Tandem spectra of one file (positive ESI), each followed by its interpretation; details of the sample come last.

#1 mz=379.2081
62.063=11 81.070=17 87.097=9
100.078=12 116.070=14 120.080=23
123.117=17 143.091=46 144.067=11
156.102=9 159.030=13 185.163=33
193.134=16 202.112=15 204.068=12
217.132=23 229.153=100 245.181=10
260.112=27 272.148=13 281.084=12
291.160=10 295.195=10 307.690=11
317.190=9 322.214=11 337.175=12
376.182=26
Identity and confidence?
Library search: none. Formula: undetermined. Low-mass fragments fit 143.091 C5H11N4O+, 123.117 C9H15+, 120.080 C8H10N+, 116.070 C5H10NO2+, 81.070 C6H9+. Elutes at 180 s.

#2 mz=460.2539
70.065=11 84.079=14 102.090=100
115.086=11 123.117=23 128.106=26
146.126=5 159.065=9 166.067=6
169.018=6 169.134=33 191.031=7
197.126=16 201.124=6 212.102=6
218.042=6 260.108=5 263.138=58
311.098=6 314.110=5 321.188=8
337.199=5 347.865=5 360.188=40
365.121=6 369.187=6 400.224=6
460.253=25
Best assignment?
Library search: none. Formula: undetermined. Low-mass fragments fit 169.134 C9H17N2O+, 123.117 C9H15+, 115.086 C5H11N2O+, 84.079 C5H10N+, 70.065 C4H8N+. Elutes at 181 s.

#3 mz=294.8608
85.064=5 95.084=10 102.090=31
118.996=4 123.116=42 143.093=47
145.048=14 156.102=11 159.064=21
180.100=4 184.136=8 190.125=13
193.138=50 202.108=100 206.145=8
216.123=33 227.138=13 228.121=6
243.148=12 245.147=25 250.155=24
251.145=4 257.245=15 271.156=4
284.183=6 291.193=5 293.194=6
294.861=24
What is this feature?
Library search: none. Formula: undetermined. Elutes at 207 s.

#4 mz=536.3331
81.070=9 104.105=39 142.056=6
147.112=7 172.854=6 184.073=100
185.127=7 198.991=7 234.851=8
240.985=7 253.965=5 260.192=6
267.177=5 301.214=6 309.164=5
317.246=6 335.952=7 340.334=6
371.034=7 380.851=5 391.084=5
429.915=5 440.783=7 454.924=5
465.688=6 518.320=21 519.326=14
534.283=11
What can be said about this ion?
C26H51NO8P+; most likely C26H50NO8P as [M+H]+. No structure assigned. Class: Glycerophospholipids. (p = 0.78). Elutes at 313 s.
Peak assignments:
- 518.320 C26H49NO7P+ (H2O lost)
- 184.073 C5H15NO4P+
- 104.105 C5H14NO+
- 81.070 C6H9+

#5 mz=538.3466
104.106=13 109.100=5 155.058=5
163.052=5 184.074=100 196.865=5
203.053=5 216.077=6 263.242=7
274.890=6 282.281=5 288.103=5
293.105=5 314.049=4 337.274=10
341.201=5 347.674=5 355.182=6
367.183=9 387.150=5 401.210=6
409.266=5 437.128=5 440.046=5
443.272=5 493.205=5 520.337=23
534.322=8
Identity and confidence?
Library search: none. Tentative formulas, best first: C28H48N3O7+ (72% of fragment height). Top candidate: [M+H]+ of C28H47N3O7. Assuming C28H48N3O7+: peaks explained: 520.337 C28H46N3O6+, 443.272 C22H39N2O7+, 409.266 C22H37N2O5+, 367.183 C18H27N2O6+, 355.182 C17H27N2O6+, 337.274 C21H37O3+, 184.074 C12H10NO+, 163.052 C13H7+, 109.100 C8H13+, 104.106 C5H14NO+. Mass differences fit H2O to 520.337. Elutes at 328 s.

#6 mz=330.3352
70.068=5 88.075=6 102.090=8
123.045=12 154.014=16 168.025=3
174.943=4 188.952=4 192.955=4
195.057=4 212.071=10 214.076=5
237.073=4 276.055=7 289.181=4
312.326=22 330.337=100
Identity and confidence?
Tentative composition C20H44NO2+. Elutes at 381 s.

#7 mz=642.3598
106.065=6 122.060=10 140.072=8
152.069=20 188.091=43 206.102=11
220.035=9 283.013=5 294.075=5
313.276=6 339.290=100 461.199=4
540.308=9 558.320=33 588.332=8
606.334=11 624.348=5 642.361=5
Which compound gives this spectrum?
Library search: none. Formula: undetermined. Mass differences fit 2 H2O to 606.334. Low-mass fragments fit 106.065 C7H8N+. Elutes at 386 s.

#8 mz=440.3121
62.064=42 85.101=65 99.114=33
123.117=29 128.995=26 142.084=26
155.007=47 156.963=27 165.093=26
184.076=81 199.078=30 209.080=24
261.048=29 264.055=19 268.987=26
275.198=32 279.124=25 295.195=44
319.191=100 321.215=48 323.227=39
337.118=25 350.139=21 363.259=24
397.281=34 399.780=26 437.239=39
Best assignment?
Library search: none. Formula: undetermined. Low-mass fragments fit 123.117 C9H15+, 85.101 C6H13+. Elutes at 398 s.

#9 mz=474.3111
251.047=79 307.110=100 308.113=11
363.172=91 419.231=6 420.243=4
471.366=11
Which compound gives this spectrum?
Tentative composition C28H45NO3P+. A better scan would help confirm this. Some main peaks are unassigned, so the spectrum may be mixed. Elutes at 558 s.

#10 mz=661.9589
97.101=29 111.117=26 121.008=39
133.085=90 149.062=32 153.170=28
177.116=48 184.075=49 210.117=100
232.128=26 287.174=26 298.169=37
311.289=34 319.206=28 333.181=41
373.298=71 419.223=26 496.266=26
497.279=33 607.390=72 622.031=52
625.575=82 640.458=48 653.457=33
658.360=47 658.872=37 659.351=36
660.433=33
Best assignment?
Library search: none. Formula: undetermined. Low-mass fragments fit 111.117 C8H15+, 97.101 C7H13+. Elutes at 582 s.

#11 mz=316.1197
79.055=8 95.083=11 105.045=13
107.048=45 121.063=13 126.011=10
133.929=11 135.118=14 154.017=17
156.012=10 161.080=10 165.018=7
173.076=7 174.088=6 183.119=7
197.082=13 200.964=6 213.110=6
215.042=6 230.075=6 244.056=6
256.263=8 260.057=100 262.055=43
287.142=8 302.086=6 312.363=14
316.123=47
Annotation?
[M+H]+ of C17H18ClN3O; best candidate, uncertain: Bumetrizole, Cc1cc(-n2nc3ccc(Cl)cc3n2)c(O)c(C(C)(C)C)c1. Class: Azoles. (p = 0.58). Elutes at 588 s.
Peak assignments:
- 316.123 precursor
- 260.057 C13H11ClN3O+ (C4H8 lost)
- 197.082 C10H14ClN2+ (C7H5NO lost)
- 154.017 C6H5ClN3+ (C11H14O lost)
- 126.011 C6H5ClN+ (C11H14N2O lost)
- 107.048 C7H7O+
- 79.055 C6H7+
Ranked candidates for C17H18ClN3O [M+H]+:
- Bumetrizole, Cc1cc(-n2nc3ccc(Cl)cc3n2)c(O)c(C(C)(C)C)c1 58%
- none of these 42%

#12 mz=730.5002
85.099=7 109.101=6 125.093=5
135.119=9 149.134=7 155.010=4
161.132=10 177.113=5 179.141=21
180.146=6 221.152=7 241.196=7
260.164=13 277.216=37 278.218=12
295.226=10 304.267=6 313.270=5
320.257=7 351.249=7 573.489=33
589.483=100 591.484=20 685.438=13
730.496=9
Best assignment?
C39H73NO9P+; most likely C39H72NO9P as [M+H]+. No structure assigned. Class: Glycerophospholipids. (p = 0.87). Elutes at 603 s.
Peak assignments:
- 730.496 precursor
- 685.438 C37H66O9P+ (C2H7N lost)
- 589.483 C37H65O5+ (C2H8NO4P lost)
- 351.249 C21H35O4+
- 320.257 C20H34NO2+
- 313.270 C19H37O3+
- 295.226 C18H31O3+
- 277.216 C18H29O2+
- 260.164 C16H22NO2+
- 221.152 C14H21O2+
- 179.141 C12H19O+
- 161.132 C12H17+
- 155.010 C3H8O5P+
- 109.101 C8H13+

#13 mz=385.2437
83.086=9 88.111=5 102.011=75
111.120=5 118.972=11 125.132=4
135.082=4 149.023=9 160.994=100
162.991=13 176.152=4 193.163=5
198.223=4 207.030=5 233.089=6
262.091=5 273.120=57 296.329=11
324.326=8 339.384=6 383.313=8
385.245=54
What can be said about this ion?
C19H37N4S2+; most likely C19H36N4S2 as [M+H]+. No structure assigned. (p = 0.77). Elutes at 620 s.
Peak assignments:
- 385.245 precursor
- 273.120 C11H21N4S2+ (C8H16 lost)
- 233.089 C8H17N4S2+ (C11H20 lost)
- 207.030 C11H11S2+ (C8H26N4 lost)
- 125.132 C9H17+
- 118.972 C2H3N2S2+
- 88.111 C5H14N+
- 83.086 C6H11+
Ranked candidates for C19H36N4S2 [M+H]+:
- 4,6-bis(octylsulfanyl)-1,3,5-triazin-2-amine, CCCCCCCCSc1nc(N)nc(SCCCCCCCC)n1 23%
- 6-(dioctylamino)-1H-1,3,5-triazine-2,4-dithione, CCCCCCCCN(CCCCCCCC)c1nc(=S)[nH]c(=S)[nH]1 9%
- CCCCC(CC)CSc1nc(N)nc(SCC(CC)CCCC)n1 (in silico) 7%
- 6-[bis(2-ethylhexyl)amino]-1H-1,3,5-triazine-2,4-dithione, CCCCC(CC)CN(CC(CC)CCCC)c1nc(=S)[nH]c(=S)[nH]1 3%
- none of these 58%

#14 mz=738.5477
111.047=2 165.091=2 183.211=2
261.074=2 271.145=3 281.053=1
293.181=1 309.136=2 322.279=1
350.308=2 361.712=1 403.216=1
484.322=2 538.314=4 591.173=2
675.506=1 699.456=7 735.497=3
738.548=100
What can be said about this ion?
Ion formula C40H77NNaO9+; adduct and structure open. This ion alone may not settle the call. Elutes at 654 s.

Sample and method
Instrument: impact
Study design: Pseudomonas aeruginosa PAO1 was grown statically for 72 h in synthetic cystic fibrosis sputum medium (SCFM1) with or without 0.5% porcine gastric mucin. The study asks how mucin changes secondary metabolite production, including siderophores. Uninoculated medium controls and standard mixes were also run.
Preparation in this study: Cultures extracted with 1:1 ethyl acetate/methanol, dried, resuspended in methanol with glycocholic acid, diluted 10-fold. Bruker Maxis II qTOF, Agilent UPLC, Kinetex C18, 9 min water-acetonitrile gradient with 0.1% formic acid, positive mode data-dependent MS/MS.
Sample metadata: run type: medium control; time: 72 h; medium: SCFM1 with 0.5% porcine gastric mucin
Study: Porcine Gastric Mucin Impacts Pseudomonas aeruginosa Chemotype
Tags: mucin, porcine gastric mucin, artificial sputum medium, ASM
MassIVE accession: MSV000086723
